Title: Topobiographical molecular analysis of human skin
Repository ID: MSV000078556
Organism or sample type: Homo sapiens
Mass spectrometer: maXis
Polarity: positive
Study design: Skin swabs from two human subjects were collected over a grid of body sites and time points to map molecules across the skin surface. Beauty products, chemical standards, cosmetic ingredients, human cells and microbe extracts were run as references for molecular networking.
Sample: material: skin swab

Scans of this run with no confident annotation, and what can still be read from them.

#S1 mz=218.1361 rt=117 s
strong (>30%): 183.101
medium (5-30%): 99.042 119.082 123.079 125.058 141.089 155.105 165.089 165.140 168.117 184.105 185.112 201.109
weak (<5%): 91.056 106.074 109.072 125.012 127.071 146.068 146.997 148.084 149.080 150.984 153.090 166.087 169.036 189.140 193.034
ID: Ion C10H20NO4+, likely [M+NH4]+ of C10H16O4; structure open. This scan alone may not settle the call. Confidence 0.79.
Peak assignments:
- 99.042 C5H7O2+
- 123.079 C8H11O+
- 125.058 C7H9O2+
- 141.089 C8H13O2+
- 149.080 C6H13O4+
- 153.090 C9H13O2+
- 155.105 C9H15O2+
- 165.089 C10H13O2+
- 166.087 C9H12NO2+
- 183.101 C10H15O3+
- 201.109 C10H17O4+
Structure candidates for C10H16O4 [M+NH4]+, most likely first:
- 6,9-dioxo-decanoic acid, CC(=O)CCC(=O)CCCCC(=O)O (0.05)
- 2-[1-(carboxymethyl)cyclohexyl]acetic acid, O=C(O)CC1(CC(=O)O)CCCCC1 (0.03)
- CC12CCC3(C)C(C)(OOC3(C)O1)O2 (0.03)
- not listed (0.89)

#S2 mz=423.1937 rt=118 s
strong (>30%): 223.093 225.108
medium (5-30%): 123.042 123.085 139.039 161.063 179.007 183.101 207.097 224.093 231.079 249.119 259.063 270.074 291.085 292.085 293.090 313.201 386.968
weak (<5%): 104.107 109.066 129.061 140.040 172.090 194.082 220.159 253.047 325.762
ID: Tentative composition C20H32NaO8+. This scan alone may not settle the call. Confidence 0.71.
Peak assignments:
- 109.066 C7H9O+
- 139.039 C7H7O3+
- 183.101 C10H15O3+
- 207.097 C10H16NaO3+
- 225.108 C10H18NaO4+
- 291.085 C13H16NaO6+
- 313.201 C17H29O5+

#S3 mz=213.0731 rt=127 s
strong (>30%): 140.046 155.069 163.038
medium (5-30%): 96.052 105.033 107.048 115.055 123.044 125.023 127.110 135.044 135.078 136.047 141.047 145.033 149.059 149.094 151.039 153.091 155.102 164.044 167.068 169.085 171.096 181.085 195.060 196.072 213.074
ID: Tentative composition C10H13O5+. Confidence 0.68.
Peak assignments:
- 105.033 C7H5O+
- 107.048 C7H7O+
- 115.055 C9H7+
- 123.044 C7H7O2+
- 125.023 C6H5O3+
- 135.044 C8H7O2+
- 149.059 C9H9O2+
- 151.039 C8H7O3+
- 155.069 C8H11O3+
- 163.038 C9H7O3+
- 167.068 C9H11O3+
- 169.085 C9H13O3+
- 213.074 C10H13O5+ precursor
Structure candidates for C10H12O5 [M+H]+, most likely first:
- Danielone, COc1cc(C(=O)CO)cc(OC)c1O (0.30)
- not listed (0.70)

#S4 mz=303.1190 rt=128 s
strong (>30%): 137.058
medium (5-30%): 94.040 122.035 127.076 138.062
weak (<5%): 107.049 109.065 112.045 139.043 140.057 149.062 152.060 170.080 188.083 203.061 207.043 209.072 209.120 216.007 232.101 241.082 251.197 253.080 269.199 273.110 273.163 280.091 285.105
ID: Tentative composition C17H19O5+. This scan alone may not settle the call. Confidence 0.69.
Peak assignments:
- 127.076 C7H11O2+
- 137.058 C8H9O2+
- 241.082 C15H13O3+
- 273.110 C16H17O4+
Structure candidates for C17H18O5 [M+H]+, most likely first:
- COc1ccc(CCC(=O)c2c(O)cc(C)cc2O)cc1O (0.09)
- 1,3-bis(4-hydroxy-3-methoxyphenyl)propan-2-one, COc1cc(CC(=O)Cc2ccc(O)c(OC)c2)ccc1O (0.04)
- not listed (0.87)

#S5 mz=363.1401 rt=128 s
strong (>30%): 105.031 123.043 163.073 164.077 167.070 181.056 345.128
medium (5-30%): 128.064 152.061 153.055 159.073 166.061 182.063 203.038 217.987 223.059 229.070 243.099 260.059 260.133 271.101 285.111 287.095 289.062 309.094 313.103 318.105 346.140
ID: Tentative composition C19H23O7+. This scan alone may not settle the call. Confidence 0.73.
Peak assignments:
- 123.043 C7H7O2+
- 153.055 C8H9O3+
- 163.073 C10H11O2+
- 167.070 C9H11O3+
- 223.059 C11H11O5+
- 229.070 C10H13O6+
- 243.099 C15H15O3+
- 285.111 C17H17O4+
- 309.094 C15H17O7+
- 313.103 C18H17O5+
- 345.128 C19H21O6+

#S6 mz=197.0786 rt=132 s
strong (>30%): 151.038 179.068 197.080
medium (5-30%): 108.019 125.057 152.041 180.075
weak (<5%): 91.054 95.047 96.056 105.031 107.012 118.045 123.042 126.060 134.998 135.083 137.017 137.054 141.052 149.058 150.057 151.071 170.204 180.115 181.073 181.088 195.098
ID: [M+H]+ of C10H12O4; best candidate, uncertain: beta-Hydroxypropiovanillone, COc1cc(C(=O)CCO)ccc1O. Class: Organooxygen compounds. Confidence 0.55.
Peak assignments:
- 95.047 C6H7O+
- 105.031 C7H5O+
- 123.042 C7H7O2+
- 125.057 C7H9O2+
- 141.052 C7H9O3+
- 151.038 C8H7O3+
- 179.068 C10H11O3+
- 197.080 C10H13O4+ precursor
Structure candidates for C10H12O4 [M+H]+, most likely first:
- beta-Hydroxypropiovanillone, COc1cc(C(=O)CCO)ccc1O (0.55)
- 3-hydroxy-1-(3-hydroxy-4-methoxyphenyl)propan-1-one, COc1ccc(C(=O)CCO)cc1O (0.03)
- not listed (0.42)

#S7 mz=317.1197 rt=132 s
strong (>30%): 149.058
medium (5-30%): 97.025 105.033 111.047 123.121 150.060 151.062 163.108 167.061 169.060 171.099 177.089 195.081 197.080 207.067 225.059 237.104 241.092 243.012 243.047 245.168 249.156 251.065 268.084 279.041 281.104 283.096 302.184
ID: Ion C14H21O8+, likely [M+H]+ of C14H20O8; structure open. This scan alone may not settle the call. Confidence 0.83.
Peak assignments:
- 105.033 C7H5O+
- 149.058 C9H9O2+
- 177.089 C11H13O2+
- 197.080 C10H13O4+
- 225.059 C7H13O8+
- 241.092 C8H17O8+
- 243.047 C10H11O7+

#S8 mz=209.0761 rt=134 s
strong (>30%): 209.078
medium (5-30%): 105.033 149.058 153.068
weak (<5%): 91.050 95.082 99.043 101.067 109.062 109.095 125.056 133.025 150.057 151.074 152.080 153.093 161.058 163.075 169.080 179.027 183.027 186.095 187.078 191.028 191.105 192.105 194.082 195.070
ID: Tentative composition C9H14NaO4+. Another ion of the same compound would help confirm this.
